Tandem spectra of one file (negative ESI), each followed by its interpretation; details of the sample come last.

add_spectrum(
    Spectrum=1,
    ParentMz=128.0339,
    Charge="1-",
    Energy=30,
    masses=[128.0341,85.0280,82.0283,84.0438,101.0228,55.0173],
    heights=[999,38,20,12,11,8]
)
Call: The ion is C5H6NO3-. A better scan would help confirm this. It comes off at 9.0 min.
Peak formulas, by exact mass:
128.0341 C5H6NO3- precursor
101.0228 C4H5O3- (loss of HCN)
85.0280 C4H5O2- (loss of HNCO)
84.0438 C4H6NO- (loss of CO2)
82.0283 C4H4NO- (loss of CH2O2)
55.0173 C3H3O- (loss of C2H3NO2)

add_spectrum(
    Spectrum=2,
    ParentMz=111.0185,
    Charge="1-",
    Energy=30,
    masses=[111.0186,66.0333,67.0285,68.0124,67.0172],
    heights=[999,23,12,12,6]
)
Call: Likely formula C4H4N2O2 ([M-H]-, ion C4H3N2O2-). It comes off at 9.0 min.

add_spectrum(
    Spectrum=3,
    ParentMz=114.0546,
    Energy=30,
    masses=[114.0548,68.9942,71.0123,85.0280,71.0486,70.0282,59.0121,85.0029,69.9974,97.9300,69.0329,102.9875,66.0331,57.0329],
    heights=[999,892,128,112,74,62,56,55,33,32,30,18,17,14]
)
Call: Likely formula C5H9NO2 ([M-H]-, ion C5H8NO2-). It comes off at 8.9 min.

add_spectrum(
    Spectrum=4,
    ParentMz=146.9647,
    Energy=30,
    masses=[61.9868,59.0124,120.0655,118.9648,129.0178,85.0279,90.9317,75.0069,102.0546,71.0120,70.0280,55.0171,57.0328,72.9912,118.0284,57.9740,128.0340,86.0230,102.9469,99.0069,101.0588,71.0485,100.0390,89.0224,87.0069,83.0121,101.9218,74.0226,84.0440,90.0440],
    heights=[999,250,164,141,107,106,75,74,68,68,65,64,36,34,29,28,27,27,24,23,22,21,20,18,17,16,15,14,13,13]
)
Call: Unassigned. The spectrum may be mixed. It comes off at 8.9 min.

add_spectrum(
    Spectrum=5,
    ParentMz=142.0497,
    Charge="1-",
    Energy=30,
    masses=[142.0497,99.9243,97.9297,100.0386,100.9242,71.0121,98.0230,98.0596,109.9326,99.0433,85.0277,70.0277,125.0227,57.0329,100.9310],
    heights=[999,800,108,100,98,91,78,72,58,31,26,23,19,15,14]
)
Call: Best ion formula, uncertain: C6H8NO3-. It comes off at 8.9 min.

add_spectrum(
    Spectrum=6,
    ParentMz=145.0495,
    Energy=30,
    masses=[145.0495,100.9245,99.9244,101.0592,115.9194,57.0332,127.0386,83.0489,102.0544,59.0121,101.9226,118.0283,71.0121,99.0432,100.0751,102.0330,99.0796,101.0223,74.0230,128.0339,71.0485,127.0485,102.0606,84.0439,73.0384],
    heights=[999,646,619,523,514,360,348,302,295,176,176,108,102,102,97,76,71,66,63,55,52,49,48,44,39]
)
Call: The ion is C6H9O4-. A better scan would help confirm this. It comes off at 8.9 min.

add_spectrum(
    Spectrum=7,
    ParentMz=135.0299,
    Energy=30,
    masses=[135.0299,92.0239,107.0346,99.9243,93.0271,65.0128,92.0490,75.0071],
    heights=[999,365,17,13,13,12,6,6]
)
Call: The ion is C5H3N4O-. A better scan would help confirm this. It comes off at 9.0 min.
Peak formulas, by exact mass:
135.0299 C5H3N4O- precursor
107.0346 C4H3N4- (loss of CO)
92.0239 C4H2N3- (loss of HNCO)

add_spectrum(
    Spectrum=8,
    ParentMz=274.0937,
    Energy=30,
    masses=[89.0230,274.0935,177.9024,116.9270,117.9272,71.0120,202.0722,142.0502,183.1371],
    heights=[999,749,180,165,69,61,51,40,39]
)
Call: Tentatively CC(O)=NC1C2OCC(O2)C(O)C1OC(C)C(=O)O (C11H17NO7, [M-H]-). A better scan would help confirm this. It comes off at 8.9 min.
Peak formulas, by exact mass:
274.0935 C11H16NO7- precursor
202.0722 C8H12NO5- (loss of C3H4O2)
142.0502 C6H8NO3-
89.0230 C3H5O3-
71.0120 C3H3O2-
Ranked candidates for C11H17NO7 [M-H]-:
CC(O)=NC1C2OCC(O2)C(O)C1OC(C)C(=O)O: 0.57
CC(=O)NC1C2COC(O2)C(O)C1OC(C)C(=O)O: 0.05
other: 0.38

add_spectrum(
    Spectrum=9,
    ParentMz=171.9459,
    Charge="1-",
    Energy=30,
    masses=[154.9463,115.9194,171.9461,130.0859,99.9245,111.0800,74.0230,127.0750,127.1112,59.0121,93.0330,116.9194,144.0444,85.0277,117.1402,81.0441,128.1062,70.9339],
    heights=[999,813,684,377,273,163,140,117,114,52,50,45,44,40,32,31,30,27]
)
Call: Unknown. It comes off at 9.0 min.

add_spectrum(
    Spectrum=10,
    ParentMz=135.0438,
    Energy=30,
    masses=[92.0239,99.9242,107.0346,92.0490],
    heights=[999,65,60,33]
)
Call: Likely formula C8H8O2 ([M-H]-, ion C8H7O2-). The spectrum may be mixed. It comes off at 8.9 min.

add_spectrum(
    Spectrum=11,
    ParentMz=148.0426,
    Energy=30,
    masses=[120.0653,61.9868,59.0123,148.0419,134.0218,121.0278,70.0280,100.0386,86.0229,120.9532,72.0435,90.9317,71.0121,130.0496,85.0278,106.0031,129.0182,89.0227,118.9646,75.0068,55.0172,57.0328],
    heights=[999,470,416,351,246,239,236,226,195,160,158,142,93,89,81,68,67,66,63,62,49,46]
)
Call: Mass differences fit CH4S to 100.0386. Fragments with one fitting formula: 86.0229 C3H4NO2-, 72.0435 C3H6NO-, 71.0121 C3H3O2-, 70.0280 C3H4NO-, 59.0123 C2H3O2-. It comes off at 8.9 min.

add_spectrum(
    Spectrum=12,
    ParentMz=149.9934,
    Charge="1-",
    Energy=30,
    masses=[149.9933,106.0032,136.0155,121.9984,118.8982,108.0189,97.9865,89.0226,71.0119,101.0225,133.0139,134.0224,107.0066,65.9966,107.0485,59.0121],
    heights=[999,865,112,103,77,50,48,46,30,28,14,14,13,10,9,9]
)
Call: Likely formula C5HN3O3 ([M-H]-, ion C5N3O3-). It comes off at 8.9 min.
Peak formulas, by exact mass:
149.9933 C5N3O3- precursor
121.9984 C4N3O2- (loss of CO)
106.0032 C4N3O- (loss of CO2)
Ranked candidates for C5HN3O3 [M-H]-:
[1,3]oxazolo[5,4-d]pyrimidine-2,5-dione, O=C1N=CC2=NC(=O)OC2=N1: 0.06
[1,2]oxazolo[3,4-d]pyridazine-3,7-dione, O=C1N=NC=C2C(=O)ON=C12: 0.05
other: 0.89

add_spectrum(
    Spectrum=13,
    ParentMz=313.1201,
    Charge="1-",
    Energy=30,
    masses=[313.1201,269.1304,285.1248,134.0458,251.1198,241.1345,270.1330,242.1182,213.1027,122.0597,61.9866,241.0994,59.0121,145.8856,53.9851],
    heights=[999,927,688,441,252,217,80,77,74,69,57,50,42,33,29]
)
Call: Mass differences fit CO to 285.1248, CO2 to 269.1304. Tentative formulas, best first: C14H21N2O4S- (score 0.21, explains 89%). It comes off at 9.0 min.

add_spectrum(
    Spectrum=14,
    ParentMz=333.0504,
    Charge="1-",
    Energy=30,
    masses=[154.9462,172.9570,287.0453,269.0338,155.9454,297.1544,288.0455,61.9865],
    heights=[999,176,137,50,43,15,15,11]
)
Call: Likely inorganic or metal-containing ion. It comes off at 9.0 min.

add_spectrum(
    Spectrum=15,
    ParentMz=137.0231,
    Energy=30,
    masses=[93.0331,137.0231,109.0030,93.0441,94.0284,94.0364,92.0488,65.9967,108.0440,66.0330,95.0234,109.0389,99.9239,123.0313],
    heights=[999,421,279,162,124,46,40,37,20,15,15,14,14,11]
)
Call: Mass differences fit CO2 to 93.0331. Tentative formulas, best first: C7H5O3- (score 0.74, explains 28%). The first would be C7H6O3 as [M-H]-. The spectrum may be mixed. It comes off at 9.0 min.

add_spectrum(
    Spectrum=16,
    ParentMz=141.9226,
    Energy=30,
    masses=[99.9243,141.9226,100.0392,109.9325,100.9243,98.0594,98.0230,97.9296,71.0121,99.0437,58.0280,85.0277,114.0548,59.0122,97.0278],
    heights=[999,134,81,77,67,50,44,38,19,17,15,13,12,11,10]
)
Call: Likely inorganic or metal-containing ion. A better scan would help confirm this. The spectrum may be mixed. It comes off at 9.0 min.

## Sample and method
Organism or sample type: Mus musculus
Acquired on: Thermo Q Exactive Orbitrap
Material: kidney
Treatment: unilateral ischemia-reperfusion (UIR)
Time: day 21 after surgery
Method: negative mode
Strain: C57BL/6
Sample: surgery: UIR
Data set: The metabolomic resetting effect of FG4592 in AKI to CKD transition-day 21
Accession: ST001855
